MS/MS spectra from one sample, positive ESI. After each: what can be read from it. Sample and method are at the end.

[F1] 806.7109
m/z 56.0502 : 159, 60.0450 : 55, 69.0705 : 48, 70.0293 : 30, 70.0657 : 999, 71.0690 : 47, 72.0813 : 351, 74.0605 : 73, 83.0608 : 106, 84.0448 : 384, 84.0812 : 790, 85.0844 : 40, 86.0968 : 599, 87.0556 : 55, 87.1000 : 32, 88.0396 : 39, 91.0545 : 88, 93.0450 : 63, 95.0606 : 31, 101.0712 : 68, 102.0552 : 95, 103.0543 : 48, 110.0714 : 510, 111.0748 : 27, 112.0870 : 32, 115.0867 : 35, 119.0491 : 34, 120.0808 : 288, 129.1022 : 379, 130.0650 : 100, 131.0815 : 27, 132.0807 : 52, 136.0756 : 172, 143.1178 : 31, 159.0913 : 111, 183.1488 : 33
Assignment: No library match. Formula: undetermined. Small ions: 159.0913 C10H11N2+, 132.0807 C9H10N+, 130.0650 C9H8N+, 120.0808 C8H10N+, 110.0714 C5H8N3+, 102.0552 C4H8NO2+, 101.0712 C4H9N2O+, 93.0450 C5H5N2+, 91.0545 C7H7+, 87.0556 C3H7N2O+, 86.0968 C5H12N+, 84.0812 C5H10N+, 84.0448 C4H6NO+, 83.0608 C4H7N2+, 74.0605 C3H8NO+, 72.0813 C4H10N+, 70.0657 C4H8N+, 60.0450 C2H6NO+, 56.0502 C3H6N+. Often a marker: 120.0808 (phenylalanine immonium), 110.0714 (histidine immonium), 86.0968 (leucine or isoleucine immonium); isomers are possible. Retention time: 147 s.

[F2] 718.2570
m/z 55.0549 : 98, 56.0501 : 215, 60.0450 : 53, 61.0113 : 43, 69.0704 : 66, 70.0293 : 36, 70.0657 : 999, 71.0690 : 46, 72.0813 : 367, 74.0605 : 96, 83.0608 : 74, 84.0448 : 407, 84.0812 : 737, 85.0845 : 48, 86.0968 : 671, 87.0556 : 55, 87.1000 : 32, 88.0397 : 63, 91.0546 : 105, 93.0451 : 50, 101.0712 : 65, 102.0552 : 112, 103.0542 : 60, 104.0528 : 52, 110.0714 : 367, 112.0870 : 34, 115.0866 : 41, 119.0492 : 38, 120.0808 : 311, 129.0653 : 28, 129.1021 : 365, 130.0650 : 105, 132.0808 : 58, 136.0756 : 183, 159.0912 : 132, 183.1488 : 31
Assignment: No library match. Formula: undetermined. Small ions: 159.0912 C10H11N2+, 132.0808 C9H10N+, 130.0650 C9H8N+, 120.0808 C8H10N+, 110.0714 C5H8N3+, 103.0542 C8H7+, 102.0552 C4H8NO2+, 101.0712 C4H9N2O+, 93.0451 C5H5N2+, 91.0546 C7H7+, 88.0397 C3H6NO2+, 87.0556 C3H7N2O+, 86.0968 C5H12N+, 84.0812 C5H10N+, 84.0448 C4H6NO+, 83.0608 C4H7N2+, 74.0605 C3H8NO+, 72.0813 C4H10N+, 70.0657 C4H8N+, 69.0704 C5H9+, 60.0450 C2H6NO+, 56.0501 C3H6N+, 55.0549 C4H7+. Often a marker: 120.0808 (phenylalanine immonium), 110.0714 (histidine immonium), 86.0968 (leucine or isoleucine immonium); isomers are possible. Retention time: 153 s.

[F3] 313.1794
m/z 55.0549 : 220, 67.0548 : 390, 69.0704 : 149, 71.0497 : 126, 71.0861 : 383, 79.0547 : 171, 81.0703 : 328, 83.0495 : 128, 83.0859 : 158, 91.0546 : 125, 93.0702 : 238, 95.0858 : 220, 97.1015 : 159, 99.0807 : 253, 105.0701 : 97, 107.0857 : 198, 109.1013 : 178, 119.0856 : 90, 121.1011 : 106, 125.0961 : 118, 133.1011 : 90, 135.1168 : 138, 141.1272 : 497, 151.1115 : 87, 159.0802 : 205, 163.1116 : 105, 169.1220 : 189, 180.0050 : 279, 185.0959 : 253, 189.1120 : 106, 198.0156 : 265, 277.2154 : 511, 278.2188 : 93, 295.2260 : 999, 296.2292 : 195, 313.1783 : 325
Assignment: Best ion formula, uncertain: C20H25O3+. Another ion of the same compound would help confirm this. Retention time: 161 s.
Fragment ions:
- 313.1783: precursor
- 185.0959: C13H13O+
- 169.1220: C10H17O2+
- 163.1116: C11H15O+
- 159.0802: C11H11O+
- 151.1115: C10H15O+
- 141.1272: C9H17O+
- 135.1168: C10H15+
- 133.1011: C10H13+
- 125.0961: C8H13O+
- 121.1011: C9H13+
- 119.0856: C9H11+
- 109.1013: C8H13+
- 107.0857: C8H11+
- 105.0701: C8H9+
- 99.0807: C6H11O+
- 97.1015: C7H13+
- 95.0858: C7H11+
- 93.0702: C7H9+
- 91.0546: C7H7+
- 83.0859: C6H11+
- 83.0495: C5H7O+
- 81.0703: C6H9+
- 79.0547: C6H7+
- 71.0861: C5H11+
- 71.0497: C4H7O+
- 69.0704: C5H9+
- 67.0548: C5H7+
- 55.0549: C4H7+

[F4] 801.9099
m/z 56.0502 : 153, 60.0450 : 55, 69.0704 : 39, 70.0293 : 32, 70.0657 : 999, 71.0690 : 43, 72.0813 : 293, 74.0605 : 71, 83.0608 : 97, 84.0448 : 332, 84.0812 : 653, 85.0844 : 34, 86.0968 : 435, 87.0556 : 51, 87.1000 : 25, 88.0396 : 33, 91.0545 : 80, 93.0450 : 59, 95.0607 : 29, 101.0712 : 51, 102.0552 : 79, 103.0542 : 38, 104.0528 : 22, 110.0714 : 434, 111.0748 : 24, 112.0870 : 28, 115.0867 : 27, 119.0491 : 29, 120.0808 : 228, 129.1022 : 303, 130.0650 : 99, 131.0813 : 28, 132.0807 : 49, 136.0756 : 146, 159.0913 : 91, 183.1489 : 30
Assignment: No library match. Formula: undetermined. Small ions: 159.0913 C10H11N2+, 130.0650 C9H8N+, 120.0808 C8H10N+, 110.0714 C5H8N3+, 102.0552 C4H8NO2+, 101.0712 C4H9N2O+, 93.0450 C5H5N2+, 91.0545 C7H7+, 87.0556 C3H7N2O+, 86.0968 C5H12N+, 84.0812 C5H10N+, 84.0448 C4H6NO+, 83.0608 C4H7N2+, 74.0605 C3H8NO+, 72.0813 C4H10N+, 70.0657 C4H8N+, 60.0450 C2H6NO+, 56.0502 C3H6N+. Often a marker: 120.0808 (phenylalanine immonium), 110.0714 (histidine immonium), 86.0968 (leucine or isoleucine immonium); isomers are possible. Retention time: 147 s.

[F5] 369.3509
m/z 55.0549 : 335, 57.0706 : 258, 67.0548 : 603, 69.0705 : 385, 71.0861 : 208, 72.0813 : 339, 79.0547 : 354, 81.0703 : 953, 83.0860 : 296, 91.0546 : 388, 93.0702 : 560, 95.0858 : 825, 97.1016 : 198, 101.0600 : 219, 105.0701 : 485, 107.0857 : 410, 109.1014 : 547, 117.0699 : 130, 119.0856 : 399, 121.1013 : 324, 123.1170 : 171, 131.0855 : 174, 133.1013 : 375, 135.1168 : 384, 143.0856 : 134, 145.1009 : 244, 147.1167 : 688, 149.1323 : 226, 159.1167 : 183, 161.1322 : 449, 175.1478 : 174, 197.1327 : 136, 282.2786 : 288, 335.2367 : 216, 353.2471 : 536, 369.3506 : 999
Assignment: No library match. Formula: undetermined. Small ions: 161.1322 C12H17+, 159.1167 C12H15+, 149.1323 C11H17+, 147.1167 C11H15+, 145.1009 C11H13+, 143.0856 C11H11+, 135.1168 C10H15+, 133.1013 C10H13+, 131.0855 C10H11+, 123.1170 C9H15+, 121.1013 C9H13+, 119.0856 C9H11+, 117.0699 C9H9+, 109.1014 C8H13+, 107.0857 C8H11+, 105.0701 C8H9+, 101.0600 C5H9O2+, 97.1016 C7H13+, 95.0858 C7H11+, 93.0702 C7H9+, 91.0546 C7H7+, 83.0860 C6H11+, 81.0703 C6H9+, 79.0547 C6H7+, 72.0813 C4H10N+, 71.0861 C5H11+, 69.0705 C5H9+, 67.0548 C5H7+, 57.0706 C4H9+, 55.0549 C4H7+. Often a marker: 91.0546 (benzyl or tropylium); isomers are possible. Retention time: 159 s.

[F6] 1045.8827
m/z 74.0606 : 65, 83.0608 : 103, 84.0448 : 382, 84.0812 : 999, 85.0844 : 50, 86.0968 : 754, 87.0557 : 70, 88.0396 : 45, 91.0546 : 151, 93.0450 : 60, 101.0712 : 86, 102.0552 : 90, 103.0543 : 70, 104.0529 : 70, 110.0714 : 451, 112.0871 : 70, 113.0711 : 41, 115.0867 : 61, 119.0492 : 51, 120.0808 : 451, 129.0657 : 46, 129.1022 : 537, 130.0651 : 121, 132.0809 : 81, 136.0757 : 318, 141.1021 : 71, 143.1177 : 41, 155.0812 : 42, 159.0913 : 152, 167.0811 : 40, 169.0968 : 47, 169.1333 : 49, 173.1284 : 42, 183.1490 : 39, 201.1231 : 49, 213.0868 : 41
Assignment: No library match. Formula: undetermined. Small ions: 159.0913 C10H11N2+, 132.0809 C9H10N+, 130.0651 C9H8N+, 120.0808 C8H10N+, 115.0867 C5H11N2O+, 112.0871 C5H10N3+, 110.0714 C5H8N3+, 103.0543 C8H7+, 102.0552 C4H8NO2+, 101.0712 C4H9N2O+, 93.0450 C5H5N2+, 91.0546 C7H7+, 87.0557 C3H7N2O+, 86.0968 C5H12N+, 84.0812 C5H10N+, 84.0448 C4H6NO+, 83.0608 C4H7N2+, 74.0606 C3H8NO+. Often a marker: 159.0913 (tryptophan immonium), 120.0808 (phenylalanine immonium), 110.0714 (histidine immonium); isomers are possible. Retention time: 150 s.

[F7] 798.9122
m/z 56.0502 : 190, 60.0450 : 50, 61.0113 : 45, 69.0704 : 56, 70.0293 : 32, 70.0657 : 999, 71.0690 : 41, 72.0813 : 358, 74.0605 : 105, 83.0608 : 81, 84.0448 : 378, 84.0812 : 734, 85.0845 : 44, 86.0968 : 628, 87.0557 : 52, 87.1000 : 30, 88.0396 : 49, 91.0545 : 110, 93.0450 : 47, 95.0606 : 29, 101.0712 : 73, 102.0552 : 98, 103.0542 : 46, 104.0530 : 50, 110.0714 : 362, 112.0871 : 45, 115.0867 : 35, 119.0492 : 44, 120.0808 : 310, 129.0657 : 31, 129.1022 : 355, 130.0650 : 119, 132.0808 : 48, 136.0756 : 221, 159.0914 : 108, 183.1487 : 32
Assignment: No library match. Formula: undetermined. Small ions: 159.0914 C10H11N2+, 130.0650 C9H8N+, 120.0808 C8H10N+, 110.0714 C5H8N3+, 102.0552 C4H8NO2+, 101.0712 C4H9N2O+, 91.0545 C7H7+, 87.0557 C3H7N2O+, 86.0968 C5H12N+, 84.0812 C5H10N+, 84.0448 C4H6NO+, 83.0608 C4H7N2+, 74.0605 C3H8NO+, 72.0813 C4H10N+, 70.0657 C4H8N+, 69.0704 C5H9+, 56.0502 C3H6N+. Often a marker: 120.0808 (phenylalanine immonium), 110.0714 (histidine immonium), 86.0968 (leucine or isoleucine immonium); isomers are possible. Retention time: 152 s.

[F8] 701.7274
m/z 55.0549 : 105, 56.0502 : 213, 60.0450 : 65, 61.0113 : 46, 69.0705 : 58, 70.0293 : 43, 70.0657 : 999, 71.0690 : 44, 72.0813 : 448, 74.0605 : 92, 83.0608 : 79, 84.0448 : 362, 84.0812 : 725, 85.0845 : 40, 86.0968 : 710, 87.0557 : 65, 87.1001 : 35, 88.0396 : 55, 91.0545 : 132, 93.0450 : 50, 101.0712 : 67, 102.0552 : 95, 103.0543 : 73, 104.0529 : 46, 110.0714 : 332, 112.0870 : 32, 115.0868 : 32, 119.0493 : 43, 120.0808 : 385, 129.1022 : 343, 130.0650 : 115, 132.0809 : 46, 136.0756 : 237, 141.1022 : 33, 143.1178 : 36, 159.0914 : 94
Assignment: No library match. Ranked ion formulas (unconfirmed): C47H93N2O+ 0.50. The first would be C47H92N2O as [M+H]+. If C47H93N2O+: fragments: 136.0756 C8H10NO+, 132.0809 C9H10N+, 129.1022 C6H13N2O+, 120.0808 C8H10N+, 119.0493 C8H7O+, 103.0543 C8H7+, 101.0712 C4H9N2O+, 93.0450 C5H5N2+, 91.0545 C7H7+, 87.0557 C3H7N2O+, 86.0968 C5H12N+, 84.0812 C5H10N+, 84.0448 C4H6NO+, 83.0608 C4H7N2+, 74.0605 C3H8NO+, 72.0813 C4H10N+, 70.0657 C4H8N+, 70.0293 C3H4NO+, 69.0705 C5H9+, 60.0450 C2H6NO+, 56.0502 C3H6N+, 55.0549 C4H7+. Retention time: 150 s.

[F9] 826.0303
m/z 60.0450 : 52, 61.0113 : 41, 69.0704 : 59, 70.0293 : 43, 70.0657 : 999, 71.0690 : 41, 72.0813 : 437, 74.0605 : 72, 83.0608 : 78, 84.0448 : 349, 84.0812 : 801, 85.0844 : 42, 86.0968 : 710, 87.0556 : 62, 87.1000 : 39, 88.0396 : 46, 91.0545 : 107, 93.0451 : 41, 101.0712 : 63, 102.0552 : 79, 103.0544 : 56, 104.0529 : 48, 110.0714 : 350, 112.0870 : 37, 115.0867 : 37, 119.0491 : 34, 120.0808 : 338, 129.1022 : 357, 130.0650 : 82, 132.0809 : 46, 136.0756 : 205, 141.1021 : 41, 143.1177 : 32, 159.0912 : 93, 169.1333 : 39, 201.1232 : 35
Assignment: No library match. Formula: undetermined. Small ions: 159.0912 C10H11N2+, 130.0650 C9H8N+, 120.0808 C8H10N+, 110.0714 C5H8N3+, 103.0544 C8H7+, 102.0552 C4H8NO2+, 101.0712 C4H9N2O+, 91.0545 C7H7+, 87.0556 C3H7N2O+, 86.0968 C5H12N+, 84.0812 C5H10N+, 84.0448 C4H6NO+, 83.0608 C4H7N2+, 74.0605 C3H8NO+, 72.0813 C4H10N+, 70.0657 C4H8N+, 69.0704 C5H9+, 60.0450 C2H6NO+. Often a marker: 120.0808 (phenylalanine immonium), 110.0714 (histidine immonium), 86.0968 (leucine or isoleucine immonium); isomers are possible. Retention time: 149 s.

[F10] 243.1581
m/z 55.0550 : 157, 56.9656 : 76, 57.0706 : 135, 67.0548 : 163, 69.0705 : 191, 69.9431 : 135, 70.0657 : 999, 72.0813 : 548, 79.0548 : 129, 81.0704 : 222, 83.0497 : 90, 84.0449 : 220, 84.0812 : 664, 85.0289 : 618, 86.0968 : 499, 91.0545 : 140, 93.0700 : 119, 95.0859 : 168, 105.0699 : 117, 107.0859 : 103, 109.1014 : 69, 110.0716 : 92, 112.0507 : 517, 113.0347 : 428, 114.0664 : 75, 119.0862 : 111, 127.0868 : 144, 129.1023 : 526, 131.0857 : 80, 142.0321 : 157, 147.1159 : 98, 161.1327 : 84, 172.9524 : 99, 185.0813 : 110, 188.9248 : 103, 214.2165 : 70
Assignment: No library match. Formula: undetermined. Small ions: 114.0664 C4H8N3O+, 112.0507 C4H6N3O+, 109.1014 C8H13+, 107.0859 C8H11+, 95.0859 C7H11+, 93.0700 C7H9+, 86.0968 C5H12N+, 85.0289 C4H5O2+, 84.0812 C5H10N+, 83.0497 C5H7O+, 81.0704 C6H9+, 79.0548 C6H7+, 72.0813 C4H10N+, 70.0657 C4H8N+, 69.0705 C5H9+, 67.0548 C5H7+, 57.0706 C4H9+, 55.0550 C4H7+. Often a marker: 86.0968 (leucine or isoleucine immonium), 84.0812 (lysine or pipecolate immonium), 70.0657 (proline immonium); isomers are possible. Retention time: 118 s.

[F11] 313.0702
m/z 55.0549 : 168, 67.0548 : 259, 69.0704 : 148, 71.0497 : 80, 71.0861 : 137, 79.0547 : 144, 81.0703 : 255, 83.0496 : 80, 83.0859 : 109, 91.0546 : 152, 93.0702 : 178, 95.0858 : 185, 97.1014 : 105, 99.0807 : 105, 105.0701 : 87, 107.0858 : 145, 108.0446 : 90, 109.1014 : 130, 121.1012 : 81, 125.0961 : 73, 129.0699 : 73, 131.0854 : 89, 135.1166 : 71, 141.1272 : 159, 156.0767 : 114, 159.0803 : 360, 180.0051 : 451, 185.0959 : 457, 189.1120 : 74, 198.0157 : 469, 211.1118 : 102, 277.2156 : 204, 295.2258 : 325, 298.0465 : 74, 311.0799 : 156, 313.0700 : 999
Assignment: Likely formula C17H12O6 ([M+H]+, ion C17H13O6+). Retention time: 160 s.

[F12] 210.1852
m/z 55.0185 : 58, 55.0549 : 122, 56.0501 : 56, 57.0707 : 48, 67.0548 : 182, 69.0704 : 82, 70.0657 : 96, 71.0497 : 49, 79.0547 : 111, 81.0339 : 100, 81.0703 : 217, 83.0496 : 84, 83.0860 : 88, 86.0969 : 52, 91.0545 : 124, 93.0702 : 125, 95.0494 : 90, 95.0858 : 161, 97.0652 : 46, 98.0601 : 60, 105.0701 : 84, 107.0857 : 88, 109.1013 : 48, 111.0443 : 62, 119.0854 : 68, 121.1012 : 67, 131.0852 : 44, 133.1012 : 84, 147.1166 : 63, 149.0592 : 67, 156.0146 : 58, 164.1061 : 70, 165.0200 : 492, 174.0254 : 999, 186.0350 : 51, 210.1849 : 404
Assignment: The ion is C13H24NO+. Another ion of the same compound would help confirm this. Retention time: 150 s.

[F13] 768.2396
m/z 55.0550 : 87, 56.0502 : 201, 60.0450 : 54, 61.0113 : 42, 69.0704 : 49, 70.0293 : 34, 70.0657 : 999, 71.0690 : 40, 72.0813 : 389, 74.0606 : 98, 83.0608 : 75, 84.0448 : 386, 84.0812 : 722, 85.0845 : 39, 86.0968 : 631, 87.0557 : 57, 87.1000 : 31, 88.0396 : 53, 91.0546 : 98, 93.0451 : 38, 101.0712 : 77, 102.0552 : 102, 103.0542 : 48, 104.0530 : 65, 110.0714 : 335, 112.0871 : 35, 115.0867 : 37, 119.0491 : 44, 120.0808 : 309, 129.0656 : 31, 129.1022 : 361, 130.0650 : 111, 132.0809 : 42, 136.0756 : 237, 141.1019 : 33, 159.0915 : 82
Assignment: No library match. Formula: undetermined. Small ions: 159.0915 C10H11N2+, 130.0650 C9H8N+, 120.0808 C8H10N+, 110.0714 C5H8N3+, 102.0552 C4H8NO2+, 101.0712 C4H9N2O+, 91.0546 C7H7+, 88.0396 C3H6NO2+, 87.0557 C3H7N2O+, 86.0968 C5H12N+, 84.0812 C5H10N+, 84.0448 C4H6NO+, 83.0608 C4H7N2+, 74.0606 C3H8NO+, 72.0813 C4H10N+, 70.0657 C4H8N+, 60.0450 C2H6NO+, 56.0502 C3H6N+, 55.0550 C4H7+. Often a marker: 120.0808 (phenylalanine immonium), 110.0714 (histidine immonium), 86.0968 (leucine or isoleucine immonium); isomers are possible. Retention time: 152 s.

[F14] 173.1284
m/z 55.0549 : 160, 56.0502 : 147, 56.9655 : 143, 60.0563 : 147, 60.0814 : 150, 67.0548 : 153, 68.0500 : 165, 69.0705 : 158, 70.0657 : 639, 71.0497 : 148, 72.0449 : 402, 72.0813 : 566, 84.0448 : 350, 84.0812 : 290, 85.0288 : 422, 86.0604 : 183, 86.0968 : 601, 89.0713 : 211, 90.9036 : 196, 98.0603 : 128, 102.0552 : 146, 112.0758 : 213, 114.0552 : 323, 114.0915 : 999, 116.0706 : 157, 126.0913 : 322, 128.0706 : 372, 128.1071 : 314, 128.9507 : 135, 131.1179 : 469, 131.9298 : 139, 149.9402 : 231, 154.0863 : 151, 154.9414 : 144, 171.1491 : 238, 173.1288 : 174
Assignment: Likely formula C8H16N2O2 ([M+H]+, ion C8H17N2O2+). Retention time: 33 s.
Fragment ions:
- 173.1288: precursor
- 131.1179: C6H15N2O+ (C2H2O lost)
- 128.1071: C7H14NO+ (CH3NO lost)
- 128.0706: C6H10NO2+ (C2H7N lost)
- 126.0913: C7H12NO+ (CH5NO lost)
- 116.0706: C5H10NO2+ (C3H7N lost)
- 114.0915: C6H12NO+ (C2H5NO lost)
- 114.0552: C5H8NO2+ (C3H9N lost)
- 112.0758: C6H10NO+ (C2H7NO lost)
- 102.0552: C4H8NO2+ (C4H9N lost)
- 98.0603: C5H8NO+ (C3H9NO lost)
- 89.0713: C3H9N2O+ (C5H8O lost)
- 86.0968: C5H12N+ (C3H5NO2 lost)
- 86.0604: C4H8NO+ (C4H9NO lost)
- 85.0288: C4H5O2+ (C4H12N2 lost)
- 84.0812: C5H10N+ (C3H7NO2 lost)
- 84.0448: C4H6NO+ (C4H11NO lost)
- 72.0813: C4H10N+
- 72.0449: C3H6NO+
- 71.0497: C4H7O+
- 70.0657: C4H8N+
- 69.0705: C5H9+
- 68.0500: C4H6N+
- 67.0548: C5H7+
- 60.0814: C3H10N+
- 56.0502: C3H6N+
- 55.0549: C4H7+

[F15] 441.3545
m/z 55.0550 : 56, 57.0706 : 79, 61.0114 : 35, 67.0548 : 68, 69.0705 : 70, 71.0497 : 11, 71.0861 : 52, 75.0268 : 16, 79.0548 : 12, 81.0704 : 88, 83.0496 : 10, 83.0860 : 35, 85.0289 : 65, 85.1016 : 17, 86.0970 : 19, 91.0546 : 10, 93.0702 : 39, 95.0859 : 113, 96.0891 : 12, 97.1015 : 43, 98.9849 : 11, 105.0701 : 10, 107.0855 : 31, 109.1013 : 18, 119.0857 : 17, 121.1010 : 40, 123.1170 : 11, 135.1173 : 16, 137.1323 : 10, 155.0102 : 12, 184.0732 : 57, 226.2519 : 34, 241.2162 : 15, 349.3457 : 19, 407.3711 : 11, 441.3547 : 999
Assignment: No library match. Formula: undetermined. Small ions: 137.1323 C10H17+, 135.1173 C10H15+, 123.1170 C9H15+, 121.1010 C9H13+, 119.0857 C9H11+, 109.1013 C8H13+, 107.0855 C8H11+, 105.0701 C8H9+, 97.1015 C7H13+, 95.0859 C7H11+, 93.0702 C7H9+, 91.0546 C7H7+, 86.0970 C5H12N+, 85.1016 C6H13+, 85.0289 C4H5O2+, 83.0860 C6H11+, 83.0496 C5H7O+, 81.0704 C6H9+, 79.0548 C6H7+, 71.0861 C5H11+, 71.0497 C4H7O+, 69.0705 C5H9+, 67.0548 C5H7+, 57.0706 C4H9+, 55.0550 C4H7+. Retention time: 203 s.

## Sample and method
Organism: Mus musculus
MS platform: Q Exactive Plus
Material: oesophagus
Time: 17 days after infection
Method: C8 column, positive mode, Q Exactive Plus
Strain: C3H/HeJ
Treatment: infected, carnitine
Health: acute Chagas disease
Project: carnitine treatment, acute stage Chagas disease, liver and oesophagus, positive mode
